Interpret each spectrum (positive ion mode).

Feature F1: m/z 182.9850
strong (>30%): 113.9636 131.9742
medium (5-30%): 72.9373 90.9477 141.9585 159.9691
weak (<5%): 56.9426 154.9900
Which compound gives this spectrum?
Likely inorganic or metal-containing ion. It comes off at 346 s.

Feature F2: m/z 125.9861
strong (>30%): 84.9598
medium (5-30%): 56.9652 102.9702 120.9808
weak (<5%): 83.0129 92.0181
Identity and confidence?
Likely calcium adduct ion: CaC3H4NO2+. It comes off at 354 s.

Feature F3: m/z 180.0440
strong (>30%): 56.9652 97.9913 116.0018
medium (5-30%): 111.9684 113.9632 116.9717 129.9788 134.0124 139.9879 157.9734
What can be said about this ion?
Likely calcium adduct ion: CaC6H10N3O+. It comes off at 353 s.

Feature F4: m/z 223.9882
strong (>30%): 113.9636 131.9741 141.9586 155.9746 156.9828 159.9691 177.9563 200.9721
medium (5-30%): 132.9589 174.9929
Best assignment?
Likely inorganic or metal-containing ion. It comes off at 367 s.

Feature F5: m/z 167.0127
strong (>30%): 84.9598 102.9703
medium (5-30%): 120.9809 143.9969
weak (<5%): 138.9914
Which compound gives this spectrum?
Likely inorganic or metal-containing ion. It comes off at 348 s.

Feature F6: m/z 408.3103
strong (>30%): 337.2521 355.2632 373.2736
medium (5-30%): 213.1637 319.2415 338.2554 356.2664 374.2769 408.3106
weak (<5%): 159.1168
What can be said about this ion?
[M+NH4]+ of C24H38O4; a weak lead is 7alpha-hydroxy-3-oxo-5beta-cholan-24-oate, CC(CCC(=O)O)C1CCC2C3C(O)CC4CC(=O)CCC4(C)C3CCC12C or something close to it. Class: Steroids and steroid derivatives. It comes off at 344 s.
Annotated peaks: 408.3106 C24H42NO4+ (precursor) | 373.2736 C24H37O3+ loss of H2O + NH3 | 355.2632 C24H35O2+ loss of 2 H2O + NH3 | 337.2521 C24H33O+ loss of H9NO3 | 319.2415 C24H31+ loss of H11NO4 | 213.1637 C16H21+
Possible structures for C24H38O4 [M+NH4]+ (probability): Apocholic acid, CC(CCC(=O)O)C1CCC2=C3CCC4CC(O)CCC4(C)C3CC(O)C21C 0.30 | 7alpha-hydroxy-3-oxo-5beta-cholan-24-oate, CC(CCC(=O)O)C1CCC2C3C(O)CC4CC(=O)CCC4(C)C3CCC12C 0.12 | something else 0.58

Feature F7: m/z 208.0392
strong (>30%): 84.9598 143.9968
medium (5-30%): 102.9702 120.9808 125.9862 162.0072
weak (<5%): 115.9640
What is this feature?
Likely calcium adduct ion: CaC7H10N3O2+. It comes off at 362 s.

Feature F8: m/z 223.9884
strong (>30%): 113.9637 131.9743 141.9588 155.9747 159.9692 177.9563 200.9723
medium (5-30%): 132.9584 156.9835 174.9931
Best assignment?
Likely inorganic or metal-containing ion. It comes off at 336 s.

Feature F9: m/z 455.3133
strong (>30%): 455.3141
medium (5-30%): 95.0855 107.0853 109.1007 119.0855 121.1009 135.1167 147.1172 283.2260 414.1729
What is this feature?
Tentative composition C27H44NaO4+. This scan alone may not settle the call. It comes off at 338 s.
Annotated peaks: 455.3141 C27H44NaO4+ (precursor) | 283.2260 C17H31O3+ | 147.1172 C11H15+ | 135.1167 C10H15+ | 121.1009 C9H13+ | 119.0855 C9H11+ | 109.1007 C8H13+ | 107.0853 C8H11+ | 95.0855 C7H11+

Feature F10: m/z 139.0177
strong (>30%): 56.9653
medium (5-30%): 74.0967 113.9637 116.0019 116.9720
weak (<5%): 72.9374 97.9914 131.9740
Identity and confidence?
Likely inorganic or metal-containing ion. It comes off at 361 s.

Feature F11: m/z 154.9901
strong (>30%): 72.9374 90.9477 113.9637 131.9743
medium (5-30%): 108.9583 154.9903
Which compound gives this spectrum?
Likely inorganic or metal-containing ion. It comes off at 333 s.

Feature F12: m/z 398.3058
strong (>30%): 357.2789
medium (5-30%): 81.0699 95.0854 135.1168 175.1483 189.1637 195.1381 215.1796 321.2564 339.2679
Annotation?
Tentative composition C26H40NO2+. It comes off at 340 s.
Annotated peaks: 357.2789 C24H37O2+ loss of C2H3N | 339.2679 C24H35O+ loss of C2H5NO | 321.2564 C24H33+ loss of C2H7NO2 | 215.1796 C16H23+ | 195.1381 C12H19O2+ | 189.1637 C14H21+ | 175.1483 C13H19+ | 135.1168 C10H15+ | 95.0854 C7H11+ | 81.0699 C6H9+
Possible structures for C26H43NO4 [M+H-2H2O]+ (probability): CC(=O)NC1CC2CC(O)CCC2(C)C2CCC3(C)C(C(C)CCC(=O)O)CCC3C12 0.10 | CC(=O)NC1CCC2(C)C(C1)CC(O)C1C2CCC2(C)C(C(C)CCC(=O)O)CCC12 (in silico) 0.07 | something else 0.83

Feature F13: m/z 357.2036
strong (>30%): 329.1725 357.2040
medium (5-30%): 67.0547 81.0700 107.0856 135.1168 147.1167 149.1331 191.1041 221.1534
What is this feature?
Tentative composition C20H30NaO4+. Another ion of the same compound would help confirm this. It comes off at 370 s.
Annotated peaks: 357.2040 C20H30NaO4+ (precursor) | 329.1725 C18H26NaO4+ loss of C2H4 | 221.1534 C14H21O2+ | 191.1041 C10H16NaO2+ | 149.1331 C11H17+ | 147.1167 C11H15+ | 135.1168 C10H15+ | 107.0856 C8H11+ | 81.0700 C6H9+ | 67.0547 C5H7+

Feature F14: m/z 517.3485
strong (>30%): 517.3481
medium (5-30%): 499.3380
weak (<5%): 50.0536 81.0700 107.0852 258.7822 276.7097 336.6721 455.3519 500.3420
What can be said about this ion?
Tentative composition C29H50NaO6+. It comes off at 336 s.
Annotated peaks: 517.3481 C29H50NaO6+ (precursor) | 499.3380 C29H48NaO5+ loss of H2O | 455.3519 C28H48NaO3+ loss of CH2O3 | 107.0852 C8H11+ | 81.0700 C6H9+

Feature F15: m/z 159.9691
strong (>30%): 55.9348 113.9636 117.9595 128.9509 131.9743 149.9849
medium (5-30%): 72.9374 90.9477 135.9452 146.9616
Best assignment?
Likely inorganic or metal-containing ion. It comes off at 353 s.

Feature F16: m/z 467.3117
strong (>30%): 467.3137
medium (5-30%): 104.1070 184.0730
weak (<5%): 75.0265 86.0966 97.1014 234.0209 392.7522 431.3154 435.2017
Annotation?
By mass alone: 104.1070 C5H14NO+, 97.1014 C7H13+, 86.0966 C5H12N+. Possible markers: 104.1070 (choline). Formula: undetermined. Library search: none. It comes off at 338 s.

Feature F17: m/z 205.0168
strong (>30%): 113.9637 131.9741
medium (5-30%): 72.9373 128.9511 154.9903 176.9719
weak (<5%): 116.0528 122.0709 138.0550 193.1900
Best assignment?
Likely inorganic or metal-containing ion. It comes off at 369 s.

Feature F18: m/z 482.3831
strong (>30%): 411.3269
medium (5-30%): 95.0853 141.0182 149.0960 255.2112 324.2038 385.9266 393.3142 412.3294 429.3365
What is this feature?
Ion C28H52NO5+, likely [M+NH4]+ of C28H48O5; structure open. This scan alone may not settle the call. It comes off at 365 s.
Annotated peaks: 429.3365 C28H45O3+ loss of 2 H2O + NH3 | 411.3269 C28H43O2+ loss of H9NO3 | 393.3142 C28H41O+ loss of H11NO4 | 255.2112 C19H27+ | 149.0960 C10H13O+ | 141.0182 C6H5O4+ | 95.0853 C7H11+

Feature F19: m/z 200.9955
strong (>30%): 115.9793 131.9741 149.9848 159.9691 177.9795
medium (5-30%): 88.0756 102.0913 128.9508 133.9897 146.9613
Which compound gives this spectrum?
Likely iron adduct ion: FeC5H9N2O3+. It comes off at 356 s.

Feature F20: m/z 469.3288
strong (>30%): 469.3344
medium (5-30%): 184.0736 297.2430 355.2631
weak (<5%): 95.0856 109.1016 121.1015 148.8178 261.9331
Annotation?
By mass alone: 121.1015 C9H13+, 109.1016 C8H13+, 95.0856 C7H11+. Tentative formulas, best first: C30H45O4+ (score 0.19, explains 82%). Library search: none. It comes off at 334 s.

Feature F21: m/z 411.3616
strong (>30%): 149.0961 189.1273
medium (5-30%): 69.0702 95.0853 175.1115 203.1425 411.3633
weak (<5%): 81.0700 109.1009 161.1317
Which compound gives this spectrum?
[M+H]+ of C29H46O; a weak lead is CC(C)=CCCC(C)CCCC(C)=CCCC1(C)CCc2cc(C)c(C)c(C)c2O1 or something close to it. Class: Prenol lipids. It comes off at 367 s.
Annotated peaks: 411.3633 C29H47O+ (precursor) | 203.1425 C14H19O+ | 189.1273 C13H17O+ | 175.1115 C12H15O+ | 149.0961 C10H13O+ | 109.1009 C8H13+ | 95.0853 C7H11+ | 81.0700 C6H9+ | 69.0702 C5H9+
Possible structures (probability): CC(C)=CCCC(C)CCCC(C)=CCCC1(C)CCc2cc(C)c(C)c(C)c2O1 as [M+H]+ 0.09 | CC(C)=CCCC(C)CCCC(C)CCCC1(C)CCc2c(C)c(O)c(C)c(C)c2O1 as [M+H-H2O]+ 0.06 | CC(C)=CCCC(C)CCCC(C)=CCCC1(C)CCc2c(C)cc(C)c(C)c2O1 as [M+H]+ (in silico) 0.03 | something else 0.82

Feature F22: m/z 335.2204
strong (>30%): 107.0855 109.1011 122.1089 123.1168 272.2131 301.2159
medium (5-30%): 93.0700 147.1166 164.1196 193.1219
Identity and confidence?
Ion C20H31O4+, likely [M+H]+ of C20H30O4; structure open. It comes off at 369 s.
Annotated peaks: 272.2131 C19H28O+• | 193.1219 C12H17O2+ | 164.1196 C11H16O+• | 147.1166 C11H15+ | 123.1168 C9H15+ | 109.1011 C8H13+ | 107.0855 C8H11+ | 93.0700 C7H9+
Possible structures for C20H30O4 [M+H]+ (probability): 9,13-Epidioxy-8(14)-abieten-18-oic acid, CC(C)C12C=C3CCC4C(C)(C(=O)O)CCCC4(C)C3(CC1)OO2 0.12 | CC(C)(OO)C1=CC2=CCC3C(C)(C(=O)O)CCCC3(C)C2CC1 0.05 | CC(C)C1=CC23CCC4C(C)(C(=O)O)CCCC4(C)C2CC1OO3 0.04 | something else 0.79

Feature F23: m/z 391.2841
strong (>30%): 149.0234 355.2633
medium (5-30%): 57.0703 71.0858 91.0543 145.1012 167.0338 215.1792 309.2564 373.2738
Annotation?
Likely 12-Ketolithocholic acid, CC(CCC(=O)O)C1CCC2C3CCC4CC(O)CCC4(C)C3CC(=O)C12C or a close isomer (C24H38O4, [M+H]+). Class: Steroids and steroid derivatives. It comes off at 332 s.
Annotated peaks: 373.2738 C24H37O3+ loss of H2O | 355.2633 C24H35O2+ loss of 2 H2O | 309.2564 C23H33+ loss of CH6O4 | 215.1792 C16H23+ | 167.0338 C8H7O4+ | 149.0234 C8H5O3+ | 145.1012 C11H13+ | 91.0543 C7H7+ | 71.0858 C5H11+ | 57.0703 C4H9+
Possible structures for C24H38O4 [M+H]+ (probability): 12-Ketolithocholic acid, CC(CCC(=O)O)C1CCC2C3CCC4CC(O)CCC4(C)C3CC(=O)C12C 0.22 | 3beta-Hydroxy-11-oxo-5beta-cholan-24-oic Acid, CC(CCC(=O)O)C1CCC2C3CCC4CC(O)CCC4(C)C3C(=O)CC12C 0.12 | 3alpha,7beta-Dihydroxy-5beta-chol-22-en-24-oic Acid, CC(C=CC(=O)O)C1CCC2C3C(O)CC4CC(O)CCC4(C)C3CCC12C 0.06 | 7beta-Hydroxy-12-oxo-5beta-cholan-24-oic Acid, CC(CCC(=O)O)C1CCC2C3C(O)CC4CCCCC4(C)C3CC(=O)C12C 0.05 | something else 0.55

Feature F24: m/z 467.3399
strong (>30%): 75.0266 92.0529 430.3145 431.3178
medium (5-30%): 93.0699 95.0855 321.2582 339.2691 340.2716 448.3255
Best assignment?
Precursor loses 2 H2O to 431.3178. By mass alone: 95.0855 C7H11+, 93.0699 C7H9+. Formula: undetermined. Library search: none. It comes off at 353 s.

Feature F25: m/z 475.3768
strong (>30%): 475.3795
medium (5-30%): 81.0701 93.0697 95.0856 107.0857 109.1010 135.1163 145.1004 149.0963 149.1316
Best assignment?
Tentative composition C30H51O4+. It comes off at 339 s.
Annotated peaks: 475.3795 C30H51O4+ (precursor) | 149.1316 C11H17+ | 149.0963 C10H13O+ | 145.1004 C11H13+ | 135.1163 C10H15+ | 109.1010 C8H13+ | 107.0857 C8H11+ | 95.0856 C7H11+ | 93.0697 C7H9+ | 81.0701 C6H9+
Possible structures for C30H50O4 [M+H]+ (probability): Soyasapogenol A, CC1(C)CC2C3=CCC4C5(C)CCC(O)C(C)(CO)C5CCC4(C)C3(C)CCC2(C)C(O)C1O 0.09 | Dihydropriverogenin A, CC1(C)CC(O)C2(CO)C(O)CC3(C)C(=CCC4C5(C)CCC(O)C(C)(C)C5CCC43C)C2C1 0.08 | CC12CCC3C(C)(CO)C(O)CCC3(C)C1CCC1C(=CCC3C(C)(C)C(O)C(O)CC13C)C2 0.06 | Abudinol B, CC12CCC(O)C(C)(C)OC1CCC(=C1CCC3C1(C)CCC1OC(C)(C)C(O)CCC13C)C2 0.03 | something else 0.74

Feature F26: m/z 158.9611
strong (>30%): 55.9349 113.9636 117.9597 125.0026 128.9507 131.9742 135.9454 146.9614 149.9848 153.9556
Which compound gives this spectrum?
Likely inorganic or metal-containing ion. It comes off at 356 s.

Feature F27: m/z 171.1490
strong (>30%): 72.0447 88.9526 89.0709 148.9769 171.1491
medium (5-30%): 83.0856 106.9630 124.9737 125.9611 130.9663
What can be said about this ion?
Ion C9H19N2O+, likely [M+H]+ of C9H18N2O; structure open. It comes off at 357 s.
Annotated peaks: 171.1491 C9H19N2O+ (precursor) | 89.0709 C3H9N2O+ loss of C6H10 | 83.0856 C6H11+ loss of C3H8N2O | 72.0447 C3H6NO+ loss of C6H13N
Possible structures for C9H18N2O [M+H]+ (probability): 3-Cyclohexyl-1,1-dimethylurea, CN(C)C(=O)NC1CCCCC1 0.31 | 1-Cyclohexyl-3-ethylurea, CCNC(=O)NC1CCCCC1 0.04 | something else 0.65

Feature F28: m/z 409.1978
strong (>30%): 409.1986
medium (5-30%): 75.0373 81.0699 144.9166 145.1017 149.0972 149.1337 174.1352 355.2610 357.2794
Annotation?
By mass alone: 145.1017 C11H13+, 81.0699 C6H9+. Formula: undetermined. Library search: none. It comes off at 339 s.

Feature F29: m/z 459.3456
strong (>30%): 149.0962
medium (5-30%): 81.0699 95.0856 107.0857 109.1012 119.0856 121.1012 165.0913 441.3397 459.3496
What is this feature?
Tentative composition C29H47O4+. It comes off at 333 s.
Annotated peaks: 459.3496 C29H47O4+ (precursor) | 165.0913 C10H13O2+ | 149.0962 C10H13O+ | 121.1012 C9H13+ | 119.0856 C9H11+ | 109.1012 C8H13+ | 107.0857 C8H11+ | 95.0856 C7H11+ | 81.0699 C6H9+

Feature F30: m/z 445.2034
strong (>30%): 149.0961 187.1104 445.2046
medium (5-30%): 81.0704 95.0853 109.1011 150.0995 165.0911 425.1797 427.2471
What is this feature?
By mass alone: 149.0961 C10H13O+, 109.1011 C8H13+, 95.0853 C7H11+, 81.0704 C6H9+. Formula: undetermined. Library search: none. It comes off at 346 s.

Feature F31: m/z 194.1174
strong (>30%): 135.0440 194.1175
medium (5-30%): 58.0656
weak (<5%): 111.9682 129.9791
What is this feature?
[M]+ of C11H16NO2; best candidate, uncertain: (4-carboxyphenyl)methyl-trimethylazanium, C[N+](C)(C)Cc1ccc(C(=O)O)cc1. It comes off at 348 s.
Annotated peaks: 194.1175 C11H16NO2+ (precursor) | 135.0440 C8H7O2+ loss of C3H9N | 58.0656 C3H8N+
Possible structures for C11H16NO2 [M]+ (probability): (4-carboxyphenyl)methyl-trimethylazanium, C[N+](C)(C)Cc1ccc(C(=O)O)cc1 0.58 | (3-carboxyphenyl)methyl-trimethylazanium, C[N+](C)(C)Cc1cccc(C(=O)O)c1 0.06 | something else 0.36

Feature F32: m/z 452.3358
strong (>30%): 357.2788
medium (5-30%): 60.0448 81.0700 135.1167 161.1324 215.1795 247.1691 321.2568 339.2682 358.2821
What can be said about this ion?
[M+NH4]+ of C26H42O5; a weak lead is CC(=O)OC1CCC2(C)C(CCC3C2CC(O)C2(C)C(C(C)CCC(=O)O)CCC32)C1 or something close to it. Class: Steroids and steroid derivatives. It comes off at 342 s.
Annotated peaks: 357.2788 C24H37O2+ loss of C2H9NO3 | 339.2682 C24H35O+ | 321.2568 C24H33+ | 247.1691 C16H23O2+ | 215.1795 C16H23+ | 161.1324 C12H17+ | 135.1167 C10H15+ | 81.0700 C6H9+
Possible structures for C26H42O5 [M+NH4]+ (probability): CC(=O)OC1CC2CC(O)CCC2(C)C2CCC3(C)C(C(C)CCC(=O)O)CCC3C12 0.11 | CC(=O)OC1CCC2(C)C(CCC3C2CC(O)C2(C)C(C(C)CCC(=O)O)CCC32)C1 0.10 | CC(=O)OC1CCC2(C)C(C1)CC(O)C1C2CCC2(C)C(C(C)CCC(=O)O)CCC12 0.09 | CC(=O)OC1CC2C(CCC3CC(O)CCC32C)C2CCC(C(C)CCC(=O)O)C12C 0.05 | something else 0.65

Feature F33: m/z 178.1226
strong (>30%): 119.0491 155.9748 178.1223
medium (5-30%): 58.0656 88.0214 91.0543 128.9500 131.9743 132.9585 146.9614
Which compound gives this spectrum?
The ion is C11H16NO+. It comes off at 352 s.

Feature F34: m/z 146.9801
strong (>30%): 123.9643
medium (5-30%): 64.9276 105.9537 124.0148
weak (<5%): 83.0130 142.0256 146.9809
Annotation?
Likely inorganic or metal-containing ion. This scan alone may not settle the call. It comes off at 370 s.

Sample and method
Organism: Rattus norvegicus
Instrument: maXis
Preparation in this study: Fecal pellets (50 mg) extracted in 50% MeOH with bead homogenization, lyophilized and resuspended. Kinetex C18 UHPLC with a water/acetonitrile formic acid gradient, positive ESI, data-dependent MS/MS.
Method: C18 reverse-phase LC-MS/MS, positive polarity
Material: feces
Title: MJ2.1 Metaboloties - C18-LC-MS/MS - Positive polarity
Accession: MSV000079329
